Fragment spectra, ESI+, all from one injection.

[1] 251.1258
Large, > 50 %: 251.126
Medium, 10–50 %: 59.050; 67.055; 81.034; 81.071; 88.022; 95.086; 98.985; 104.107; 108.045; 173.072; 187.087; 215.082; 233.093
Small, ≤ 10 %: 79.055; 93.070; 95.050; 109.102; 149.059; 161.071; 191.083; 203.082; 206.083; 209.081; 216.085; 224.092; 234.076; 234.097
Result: C12H20NaO4+; most likely C12H20O4 as [M+Na]+. No structure assigned. Observed at 15.4 min.

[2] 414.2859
Large, > 50 %: 74.061 [C3H8NO+]; 102.056 [C4H8NO2+]; 120.066 [C4H10NO3+]; 396.276 [C22H38NO5+ (H2O lost)]
Medium, 10–50 %: 56.050 [C3H6N+]; 67.055 [C5H7+]; 79.055 [C6H7+]; 81.071 [C6H9+]; 93.071 [C7H9+]; 95.086 [C7H11+]; 109.101 [C8H13+]; 141.128 [C9H17O+]; 190.061; 277.217 [C18H29O2+]; 295.228 [C18H31O3+]; 312.070; 378.263; 397.279; 414.284 [C22H40NO6+ precursor]
Small, ≤ 10 %: 69.070 [C5H9+]; 71.086 [C5H11+]; 91.055 [C7H7+]; 97.102 [C7H13+]; 104.071 [C4H10NO2+]; 107.086 [C8H11+]; 121.102 [C9H13+]; 125.096 [C8H13O+]; 223.130
Result: C22H40NO6+; most likely C22H39NO6 as [M+H]+. No structure assigned. Confidence 0.85. Observed at 15.4 min.

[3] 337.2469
Large, > 50 %: 337.246 [C17H34N2NaO3+ precursor]
Medium, 10–50 %: 95.086 [C7H11+]; 126.053 [C4H9NNaO2+]; 212.201 [C13H26NO+]; 234.184 [C13H25NNaO+]; 279.242 [C15H32N2NaO+ (C2H2O2 lost)]
Small, ≤ 10 %: 59.050 [C3H7O+]; 62.061 [C2H8NO+]; 67.055 [C5H7+]; 69.071 [C5H9+]; 81.070 [C6H9+]; 83.086 [C6H11+]; 94.105; 102.056 [C4H8NO2+]; 107.086 [C8H11+]; 109.101 [C8H13+]; 145.101 [C11H13+]; 147.117 [C11H15+]; 151.112 [C10H15O+]; 218.110; 236.832; 269.915; 320.223; 320.260
Result: Ion formula probably C17H34N2NaO3+. Confidence 0.61. Observed at 15.4 min.

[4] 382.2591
Large, > 50 %: 60.045 [C2H6NO+]; 106.050 [C3H8NO3+]; 364.250 [C21H34NO4+ (H2O lost)]; 382.260 [C21H36NO5+ precursor]
Medium, 10–50 %: 67.055 [C5H7+]; 79.055 [C6H7+]; 81.071 [C6H9+]; 88.040 [C3H6NO2+]; 90.055 [C3H8NO2+]; 93.071 [C7H9+]; 95.086 [C7H11+]; 97.065 [C6H9O+]; 293.211
Small, ≤ 10 %: 55.055 [C4H7+]; 69.071 [C5H9+]; 91.055 [C7H7+]; 95.050 [C6H7O+]; 105.071 [C8H9+]; 107.086 [C8H11+]; 117.071 [C9H9+]; 119.086 [C9H11+]; 121.102 [C9H13+]; 123.081 [C8H11O+]; 133.102 [C10H13+]; 275.202 [C18H27O2+]; 277.217 [C18H29O2+]; 304.932; 365.254
Result: C21H36NO5+; most likely C21H35NO5 as [M+H]+. No structure assigned. Confidence 0.81. Observed at 15.4 min.

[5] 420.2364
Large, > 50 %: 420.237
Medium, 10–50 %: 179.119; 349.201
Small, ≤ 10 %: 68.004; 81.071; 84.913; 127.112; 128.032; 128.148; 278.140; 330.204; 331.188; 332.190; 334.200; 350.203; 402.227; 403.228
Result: The ion is C21H35NNaO6+. A better scan would help confirm this. Observed at 15.4 min.

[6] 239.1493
Large, > 50 %: 89.061 [C4H9O2+]
Medium, 10–50 %: 67.055 [C5H7+]; 69.071 [C5H9+]; 81.071 [C6H9+]; 95.086 [C7H11+]; 97.065 [C6H9O+]; 99.081 [C6H11O+]; 105.071 [C8H9+]; 109.102 [C8H13+]; 123.081 [C8H11O+]; 133.086 [C6H13O3+]; 193.159; 221.155
Small, ≤ 10 %: 55.055 [C4H7+]; 71.050 [C4H7O+]; 71.086 [C5H11+]; 79.055 [C6H7+]; 81.034 [C5H5O+]; 83.050 [C5H7O+]; 85.066 [C5H9O+]; 91.055 [C7H7+]; 93.071 [C7H9+]; 119.086 [C9H11+]; 133.101; 137.096 [C9H13O+]; 165.070; 211.076; 222.113
Result: Tentatively pentaethylene glycol, OCCOCCOCCOCCOCCO (C10H22O6, [M+H]+). Confidence 0.50. Observed at 15.5 min.
Structure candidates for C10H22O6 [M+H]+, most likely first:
0.50 pentaethylene glycol, OCCOCCOCCOCCOCCO
0.50 none of these

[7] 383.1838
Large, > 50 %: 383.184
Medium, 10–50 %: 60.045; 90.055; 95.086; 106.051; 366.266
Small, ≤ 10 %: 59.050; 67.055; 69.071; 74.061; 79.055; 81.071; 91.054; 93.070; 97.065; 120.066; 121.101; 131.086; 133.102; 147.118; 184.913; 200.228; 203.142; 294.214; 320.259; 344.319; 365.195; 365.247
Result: Ion formula probably C18H32KO6+. Another ion of the same compound would help confirm this. Observed at 15.5 min.

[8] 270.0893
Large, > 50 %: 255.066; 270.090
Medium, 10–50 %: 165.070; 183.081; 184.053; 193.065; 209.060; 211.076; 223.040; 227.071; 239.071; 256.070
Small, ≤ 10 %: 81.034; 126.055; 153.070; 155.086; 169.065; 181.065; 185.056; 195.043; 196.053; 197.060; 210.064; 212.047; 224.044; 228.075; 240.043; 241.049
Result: Reads as calcium adduct ion (CaC10H18N2O4+). Confidence 0.77. Observed at 15.5 min.

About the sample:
Sample origin: Cyrtopodium glutiniferum
Instrument: Q Exactive Plus
Preparation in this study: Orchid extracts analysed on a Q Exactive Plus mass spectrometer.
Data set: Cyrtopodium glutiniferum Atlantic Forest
